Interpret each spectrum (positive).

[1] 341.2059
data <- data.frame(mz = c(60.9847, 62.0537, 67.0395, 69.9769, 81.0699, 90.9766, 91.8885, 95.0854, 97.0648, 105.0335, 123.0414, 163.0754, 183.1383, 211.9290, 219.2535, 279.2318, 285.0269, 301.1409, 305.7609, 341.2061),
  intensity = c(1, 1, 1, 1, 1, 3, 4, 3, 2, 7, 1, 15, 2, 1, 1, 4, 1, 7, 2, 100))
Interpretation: Fragments with one fitting formula: 97.0648 C6H9O+, 95.0854 C7H11+, 81.0699 C6H9+. Retention 5.8 min.

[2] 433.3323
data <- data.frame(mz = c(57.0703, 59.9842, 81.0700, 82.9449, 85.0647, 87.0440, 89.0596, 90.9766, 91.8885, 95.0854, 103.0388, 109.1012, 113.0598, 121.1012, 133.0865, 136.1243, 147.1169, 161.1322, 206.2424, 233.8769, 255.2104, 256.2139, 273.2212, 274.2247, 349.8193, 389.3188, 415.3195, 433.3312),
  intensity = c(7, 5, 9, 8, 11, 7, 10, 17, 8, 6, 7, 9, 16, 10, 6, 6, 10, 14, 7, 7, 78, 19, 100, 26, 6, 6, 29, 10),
  label = c("C4H9+", NA, "C6H9+", NA, "C5H9O+", "C4H7O2+", NA, NA, NA, "C7H11+", "C4H7O3+", "C8H13+", "C6H9O2+", "C9H13+", NA, NA, "C11H15+", "C12H17+", NA, NA, "C19H27+", NA, "C19H29O+", NA, NA, NA, "C27H43O3+", "C27H45O4+ (precursor)"))
Interpretation: C27H45O4+; most likely C27H44O4 as [M+H]+. No structure assigned. Retention 5.9 min.

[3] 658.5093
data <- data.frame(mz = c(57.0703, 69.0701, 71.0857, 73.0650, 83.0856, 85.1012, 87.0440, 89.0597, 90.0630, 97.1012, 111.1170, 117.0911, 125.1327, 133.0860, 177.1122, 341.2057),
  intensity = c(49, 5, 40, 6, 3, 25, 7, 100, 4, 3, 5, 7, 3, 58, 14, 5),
  label = c("C4H9+", "C5H9+", "C5H11+", "C4H9O+", NA, "C6H13+", "C4H7O2+", "C4H9O2+", NA, NA, "C8H15+", "C6H13O2+", NA, "C6H13O3+", "C8H17O4+", NA))
Interpretation: Tentatively C13-Alcohol-10-ethoxylate, CCCCCCCCCCCCCOCCOCCOCCOCCOCCOCCOCCOCCOCCOCCO or a related isomer (C33H68O11, [M+NH4]+). Retention 5.9 min.
Structure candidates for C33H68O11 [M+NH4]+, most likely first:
C13-Alcohol-10-ethoxylate, CCCCCCCCCCCCCOCCOCCOCCOCCOCCOCCOCCOCCOCCOCCO (0.38)
CC(C)CCCCCCCCCCOCCOCCOCCOCCOCCOCCOCCOCCOCCOCCO (0.04)
none of these (0.58)
